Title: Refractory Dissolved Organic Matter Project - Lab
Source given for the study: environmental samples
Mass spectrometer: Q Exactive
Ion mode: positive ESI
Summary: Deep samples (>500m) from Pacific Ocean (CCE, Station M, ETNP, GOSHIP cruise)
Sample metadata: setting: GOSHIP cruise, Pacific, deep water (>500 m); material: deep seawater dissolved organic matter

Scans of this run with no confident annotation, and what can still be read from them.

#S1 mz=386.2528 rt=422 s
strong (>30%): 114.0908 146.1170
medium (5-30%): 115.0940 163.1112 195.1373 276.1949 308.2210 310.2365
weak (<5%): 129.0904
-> Ion C20H36NO6+, likely [M+H]+ of C20H35NO6; structure open. Estimated probability 0.82.
Peak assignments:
- 310.2365 C18H32NO3+ (loss of C2H4O3)
- 308.2210 C18H30NO3+ (loss of C2H6O3)
- 276.1949 C17H26NO2+
- 195.1373 C12H19O2+
- 163.1112 C11H15O+
- 146.1170 C7H16NO2+
- 129.0904 C7H13O2+
- 114.0908 C6H12NO+

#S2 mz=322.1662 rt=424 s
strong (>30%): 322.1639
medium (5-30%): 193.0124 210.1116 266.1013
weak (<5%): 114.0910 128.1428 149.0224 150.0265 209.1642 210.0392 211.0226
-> Ion C17H24NO5+, likely [M+H]+ of C17H23NO5; structure open. Estimated probability 0.76.
Chance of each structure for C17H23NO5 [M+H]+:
- CCCCN(CCCC)C(=O)c1cc(C(=O)O)cc(C(=O)O)c1 (in silico): 0.16
- other: 0.84
Peak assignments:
- 322.1639 C17H24NO5+ (precursor)
- 266.1013 C13H16NO5+ (loss of C4H8)
- 210.1116 C11H16NO3+
- 210.0392 C9H8NO5+
- 193.0124 C9H5O5+
- 149.0224 C8H5O3+
- 128.1428 C8H18N+
- 114.0910 C6H12NO+

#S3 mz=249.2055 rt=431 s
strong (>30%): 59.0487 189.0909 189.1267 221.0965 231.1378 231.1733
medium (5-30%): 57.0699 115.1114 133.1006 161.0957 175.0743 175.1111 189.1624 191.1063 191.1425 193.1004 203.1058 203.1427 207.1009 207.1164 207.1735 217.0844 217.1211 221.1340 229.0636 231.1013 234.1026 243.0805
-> Low-mass fragments fit 115.1114 C7H15O+, 59.0487 C3H7O+, 57.0699 C4H9+. No confident formula. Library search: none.

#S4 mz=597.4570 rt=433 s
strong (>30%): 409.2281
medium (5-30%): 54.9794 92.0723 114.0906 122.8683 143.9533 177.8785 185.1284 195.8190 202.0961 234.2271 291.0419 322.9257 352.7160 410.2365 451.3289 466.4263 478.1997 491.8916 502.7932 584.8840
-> Ion formula probably C32H61N4O6+. A better scan would help confirm this.

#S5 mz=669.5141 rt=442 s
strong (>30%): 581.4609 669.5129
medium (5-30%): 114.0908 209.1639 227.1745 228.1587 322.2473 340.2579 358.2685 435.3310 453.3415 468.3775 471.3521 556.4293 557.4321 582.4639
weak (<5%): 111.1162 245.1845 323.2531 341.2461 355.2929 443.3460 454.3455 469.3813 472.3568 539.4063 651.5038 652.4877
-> Low-mass fragments fit 114.0908 C6H12NO+, 111.1162 C8H15+. No confident formula. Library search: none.

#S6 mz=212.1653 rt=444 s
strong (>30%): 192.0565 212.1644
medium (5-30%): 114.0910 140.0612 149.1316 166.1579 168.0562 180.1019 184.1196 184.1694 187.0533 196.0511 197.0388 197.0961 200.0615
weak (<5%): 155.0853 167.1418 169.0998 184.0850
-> Ion formula probably C12H22NO2+.

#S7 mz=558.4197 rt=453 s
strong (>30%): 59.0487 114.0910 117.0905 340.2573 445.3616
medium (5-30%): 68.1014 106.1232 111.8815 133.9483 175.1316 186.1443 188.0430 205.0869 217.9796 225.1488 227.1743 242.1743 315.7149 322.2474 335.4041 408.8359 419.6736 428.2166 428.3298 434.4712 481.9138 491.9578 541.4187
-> Ion formula probably C27H60NO10+. Estimated probability 0.57.
Peak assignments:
- 242.1743 C13H24NO3+
- 175.1316 C9H19O3+
- 117.0905 C6H13O2+
- 59.0487 C3H7O+

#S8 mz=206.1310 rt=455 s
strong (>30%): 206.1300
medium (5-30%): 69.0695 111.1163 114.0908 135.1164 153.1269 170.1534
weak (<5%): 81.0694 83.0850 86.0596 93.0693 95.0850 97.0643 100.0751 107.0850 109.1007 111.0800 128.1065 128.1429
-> Ion formula probably C10H21ClNO+. Estimated probability 0.80.
Peak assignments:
- 206.1300 C10H21ClNO+ (precursor)
- 170.1534 C10H20NO+ (loss of HCl)
- 128.1429 C8H18N+ (loss of C2H3ClO)
- 128.1065 C7H14NO+ (loss of C3H7Cl)
- 114.0908 C6H12NO+ (loss of C4H9Cl)
- 111.1163 C8H15+ (loss of C2H6ClNO)
- 111.0800 C7H11O+ (loss of C3H10ClN)
- 109.1007 C8H13+ (loss of C2H8ClNO)
- 107.0850 C8H11+ (loss of C2H10ClNO)
- 100.0751 C5H10NO+
- 97.0643 C6H9O+
- 95.0850 C7H11+
- 93.0693 C7H9+
- 86.0596 C4H8NO+
- 83.0850 C6H11+
- 81.0694 C6H9+
- 69.0695 C5H9+

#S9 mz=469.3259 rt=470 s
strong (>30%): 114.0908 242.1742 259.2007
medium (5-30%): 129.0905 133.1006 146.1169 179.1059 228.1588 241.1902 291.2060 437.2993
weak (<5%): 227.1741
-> Losses from the precursor: CH4O to 437.2993. Formula candidates: C25H45N2O6+, score 0.78. Assuming C25H45N2O6+: assigned ions: 437.2993 C24H41N2O5+, 291.2060 C17H27N2O2+, 259.2007 C13H27N2O3+, 242.1742 C13H24NO3+, 241.1902 C13H25N2O2+, 228.1588 C12H22NO3+, 227.1741 C12H23N2O2+, 179.1059 C11H15O2+, 146.1169 C7H16NO2+, 133.1006 C10H13+, 129.0905 C7H13O2+, 114.0908 C6H12NO+. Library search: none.

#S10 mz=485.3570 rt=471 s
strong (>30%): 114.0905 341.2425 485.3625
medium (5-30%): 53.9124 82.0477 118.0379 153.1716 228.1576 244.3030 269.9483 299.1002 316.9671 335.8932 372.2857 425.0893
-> Ion formula probably C26H49N2O6+. A better scan would help confirm this. Estimated probability 0.74.
Peak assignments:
- 341.2425 C18H33N2O4+
- 228.1576 C12H22NO3+
- 114.0905 C6H12NO+

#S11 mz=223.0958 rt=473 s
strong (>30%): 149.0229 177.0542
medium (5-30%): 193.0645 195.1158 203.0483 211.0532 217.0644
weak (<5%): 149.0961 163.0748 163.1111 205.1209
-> Tentatively Diethyl phthalate, CCOC(=O)c1ccccc1C(=O)OCC (C12H14O4, [M+H]+). Estimated probability 0.64.
Chance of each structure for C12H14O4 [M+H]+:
- Diethyl phthalate, CCOC(=O)c1ccccc1C(=O)OCC: 0.64
- other: 0.36
Peak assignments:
- 177.0542 C10H9O3+ (loss of C2H6O)
- 163.0748 C10H11O2+ (loss of C2H4O2)
- 149.0961 C10H13O+ (loss of C2H2O3)
- 149.0229 C8H5O3+ (loss of C4H10O)

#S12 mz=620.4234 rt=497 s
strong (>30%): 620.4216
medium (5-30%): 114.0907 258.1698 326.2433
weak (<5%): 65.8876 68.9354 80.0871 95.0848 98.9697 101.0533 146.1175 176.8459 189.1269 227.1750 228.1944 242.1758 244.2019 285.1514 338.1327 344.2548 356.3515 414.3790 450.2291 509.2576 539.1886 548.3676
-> Low-mass fragments fit 146.1175 C7H16NO2+, 114.0907 C6H12NO+, 95.0848 C7H11+. No confident formula. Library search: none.

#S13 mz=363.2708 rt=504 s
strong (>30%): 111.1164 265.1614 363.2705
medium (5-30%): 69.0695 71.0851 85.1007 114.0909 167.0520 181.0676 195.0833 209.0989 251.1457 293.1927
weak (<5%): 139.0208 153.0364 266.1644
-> Ion formula probably C23H39OS+. Estimated probability 0.75.
Peak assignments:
- 363.2705 C23H39OS+ (precursor)
- 293.1927 C18H29OS+ (loss of C5H10)
- 265.1614 C16H25OS+ (loss of C7H14)
- 251.1457 C15H23OS+
- 209.0989 C12H17OS+
- 195.0833 C11H15OS+
- 181.0676 C10H13OS+
- 167.0520 C9H11OS+
- 153.0364 C8H9OS+
- 139.0208 C7H7OS+
- 111.1164 C8H15+
- 85.1007 C6H13+
- 71.0851 C5H11+
- 69.0695 C5H9+

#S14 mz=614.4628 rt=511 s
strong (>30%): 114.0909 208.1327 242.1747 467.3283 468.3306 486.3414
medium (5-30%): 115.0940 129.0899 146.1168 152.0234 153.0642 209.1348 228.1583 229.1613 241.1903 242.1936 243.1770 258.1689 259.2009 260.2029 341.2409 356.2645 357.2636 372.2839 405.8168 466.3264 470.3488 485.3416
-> Ion formula probably C33H62N3O7+. What was isolated is the M+2 isotope of that ion. Estimated probability 0.73.

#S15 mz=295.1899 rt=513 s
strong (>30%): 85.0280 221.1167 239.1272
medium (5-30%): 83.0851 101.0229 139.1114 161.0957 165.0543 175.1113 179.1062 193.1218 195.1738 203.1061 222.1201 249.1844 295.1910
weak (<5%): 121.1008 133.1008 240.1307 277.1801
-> Ion C17H27O4+, likely [M+H]+ of C17H26O4; structure open. Estimated probability 0.86.
Peak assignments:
- 295.1910 C17H27O4+ (precursor)
- 249.1844 C16H25O2+ (loss of CH2O2)
- 239.1272 C13H19O4+ (loss of C4H8)
- 221.1167 C13H17O3+ (loss of C4H10O)
- 195.1738 C13H23O+
- 193.1218 C12H17O2+
- 179.1062 C11H15O2+
- 175.1113 C12H15O+
- 165.0543 C9H9O3+
- 161.0957 C11H13O+
- 139.1114 C9H15O+
- 133.1008 C10H13+
- 121.1008 C9H13+
- 101.0229 C4H5O3+
- 85.0280 C4H5O2+
- 83.0851 C6H11+
